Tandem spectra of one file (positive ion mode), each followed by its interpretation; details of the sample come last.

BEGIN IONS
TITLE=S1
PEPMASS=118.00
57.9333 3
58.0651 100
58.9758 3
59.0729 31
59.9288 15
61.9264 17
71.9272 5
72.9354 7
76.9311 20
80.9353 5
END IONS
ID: Likely inorganic or metal-containing ion. A better scan would help confirm this. (p = 0.78). Elutes at 17.0 min.

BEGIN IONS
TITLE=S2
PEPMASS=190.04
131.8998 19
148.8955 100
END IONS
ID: Likely inorganic or metal-containing ion. A better scan would help confirm this. (p = 0.78). Elutes at 17.0 min.

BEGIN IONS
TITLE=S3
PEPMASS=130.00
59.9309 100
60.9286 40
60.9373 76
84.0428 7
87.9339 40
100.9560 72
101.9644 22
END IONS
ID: Likely inorganic or metal-containing ion. (p = 0.80). Elutes at 17.0 min.

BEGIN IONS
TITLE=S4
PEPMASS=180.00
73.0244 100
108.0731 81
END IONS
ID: Likely inorganic or metal-containing ion. A better scan would help confirm this. (p = 0.78). Elutes at 17.0 min.

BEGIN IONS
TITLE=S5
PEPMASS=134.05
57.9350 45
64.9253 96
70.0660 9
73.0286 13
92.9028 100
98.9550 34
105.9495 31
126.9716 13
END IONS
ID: Likely inorganic or metal-containing ion. (p = 0.80). Elutes at 17.0 min.

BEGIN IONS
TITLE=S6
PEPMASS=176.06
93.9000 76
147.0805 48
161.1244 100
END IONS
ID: Likely inorganic or metal-containing ion. A better scan would help confirm this. (p = 0.78). Elutes at 17.1 min.

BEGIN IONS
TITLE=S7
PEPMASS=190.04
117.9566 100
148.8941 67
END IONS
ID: Likely inorganic or metal-containing ion. A better scan would help confirm this. (p = 0.78). Elutes at 17.2 min.

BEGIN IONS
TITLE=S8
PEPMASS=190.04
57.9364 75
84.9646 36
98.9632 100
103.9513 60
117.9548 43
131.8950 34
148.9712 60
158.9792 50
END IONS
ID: Likely inorganic or metal-containing ion. (p = 0.80). Elutes at 17.2 min.

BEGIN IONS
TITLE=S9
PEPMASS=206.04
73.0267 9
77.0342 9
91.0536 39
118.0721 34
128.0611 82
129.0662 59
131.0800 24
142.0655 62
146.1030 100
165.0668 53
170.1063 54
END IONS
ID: Not annotated. Elutes at 17.3 min.

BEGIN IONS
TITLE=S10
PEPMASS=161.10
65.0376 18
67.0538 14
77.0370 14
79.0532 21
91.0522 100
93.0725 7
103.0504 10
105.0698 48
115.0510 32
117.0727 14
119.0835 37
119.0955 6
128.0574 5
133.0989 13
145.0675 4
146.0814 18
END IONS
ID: Unassigned. Elutes at 17.3 min.

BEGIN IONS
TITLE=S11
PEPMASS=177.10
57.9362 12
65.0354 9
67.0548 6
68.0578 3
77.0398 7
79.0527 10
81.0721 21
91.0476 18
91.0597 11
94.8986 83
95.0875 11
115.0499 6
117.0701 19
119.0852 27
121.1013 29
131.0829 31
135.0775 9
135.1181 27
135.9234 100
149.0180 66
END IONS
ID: Not annotated. Elutes at 17.3 min.

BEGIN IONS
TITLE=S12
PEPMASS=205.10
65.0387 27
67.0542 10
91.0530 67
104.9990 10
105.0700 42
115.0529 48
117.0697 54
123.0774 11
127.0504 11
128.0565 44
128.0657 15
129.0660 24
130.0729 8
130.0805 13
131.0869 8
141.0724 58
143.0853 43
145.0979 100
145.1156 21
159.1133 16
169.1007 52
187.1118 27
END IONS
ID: Not annotated. Elutes at 17.3 min.

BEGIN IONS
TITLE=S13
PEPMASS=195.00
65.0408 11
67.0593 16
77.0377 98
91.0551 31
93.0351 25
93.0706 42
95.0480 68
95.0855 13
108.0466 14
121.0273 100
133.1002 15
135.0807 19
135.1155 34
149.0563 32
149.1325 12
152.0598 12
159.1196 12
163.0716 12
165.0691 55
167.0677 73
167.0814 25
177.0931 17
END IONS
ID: Unassigned. Elutes at 17.3 min.

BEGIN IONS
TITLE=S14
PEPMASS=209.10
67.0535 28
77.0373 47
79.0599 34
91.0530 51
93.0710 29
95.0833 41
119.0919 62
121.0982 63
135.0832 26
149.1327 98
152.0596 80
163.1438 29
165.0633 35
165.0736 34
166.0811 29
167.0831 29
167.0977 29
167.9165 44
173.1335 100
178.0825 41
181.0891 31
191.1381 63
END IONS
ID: Likely inorganic or metal-containing ion. A better scan would help confirm this. (p = 0.78). Elutes at 17.3 min.

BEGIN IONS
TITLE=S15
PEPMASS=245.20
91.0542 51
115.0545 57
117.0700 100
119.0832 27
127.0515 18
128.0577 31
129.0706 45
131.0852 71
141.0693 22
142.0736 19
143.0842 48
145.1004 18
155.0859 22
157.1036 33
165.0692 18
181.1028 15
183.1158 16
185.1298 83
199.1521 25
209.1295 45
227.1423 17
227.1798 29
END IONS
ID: Likely inorganic or metal-containing ion. A better scan would help confirm this. (p = 0.78). Elutes at 17.3 min.

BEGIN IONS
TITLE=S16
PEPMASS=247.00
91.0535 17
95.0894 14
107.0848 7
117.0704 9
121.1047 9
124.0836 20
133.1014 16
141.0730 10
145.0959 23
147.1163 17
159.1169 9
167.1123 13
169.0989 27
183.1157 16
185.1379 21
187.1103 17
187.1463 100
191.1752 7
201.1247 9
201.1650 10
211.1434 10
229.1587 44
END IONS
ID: Likely inorganic or metal-containing ion. A better scan would help confirm this. (p = 0.78). Elutes at 17.3 min.

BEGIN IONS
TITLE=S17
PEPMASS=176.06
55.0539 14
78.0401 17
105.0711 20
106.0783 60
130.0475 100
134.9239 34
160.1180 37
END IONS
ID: Likely inorganic or metal-containing ion. A better scan would help confirm this. (p = 0.78). Elutes at 17.3 min.

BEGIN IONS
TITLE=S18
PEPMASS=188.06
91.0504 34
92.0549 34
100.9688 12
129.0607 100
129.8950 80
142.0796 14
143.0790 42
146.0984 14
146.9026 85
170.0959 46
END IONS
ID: Likely inorganic or metal-containing ion. A better scan would help confirm this. (p = 0.78). Elutes at 17.3 min.

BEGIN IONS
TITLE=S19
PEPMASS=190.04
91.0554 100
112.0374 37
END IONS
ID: Likely inorganic or metal-containing ion. A better scan would help confirm this. (p = 0.78). Elutes at 17.3 min.

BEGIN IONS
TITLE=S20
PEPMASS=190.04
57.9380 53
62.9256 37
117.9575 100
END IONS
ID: Likely inorganic or metal-containing ion. A better scan would help confirm this. (p = 0.78). Elutes at 17.4 min.

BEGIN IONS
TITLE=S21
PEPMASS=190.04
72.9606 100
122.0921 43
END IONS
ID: Likely inorganic or metal-containing ion. A better scan would help confirm this. (p = 0.78). Elutes at 17.4 min.

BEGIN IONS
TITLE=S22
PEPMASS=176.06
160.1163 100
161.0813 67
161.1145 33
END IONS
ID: Likely inorganic or metal-containing ion. A better scan would help confirm this. (p = 0.78). Elutes at 17.4 min.

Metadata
Sample origin: Mus musculus
MS platform: ABI Sciex 5600 TripleTOF
Preparation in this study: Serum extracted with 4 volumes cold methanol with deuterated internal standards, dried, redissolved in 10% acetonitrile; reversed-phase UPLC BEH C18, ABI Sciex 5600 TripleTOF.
Sample metadata: material: serum; treatment: PCB126; genotype: wild type; chromatography: Reversed phase; ACQUITY UPLC BEH C18 (100 x 2.1mm,1.7um)
Project: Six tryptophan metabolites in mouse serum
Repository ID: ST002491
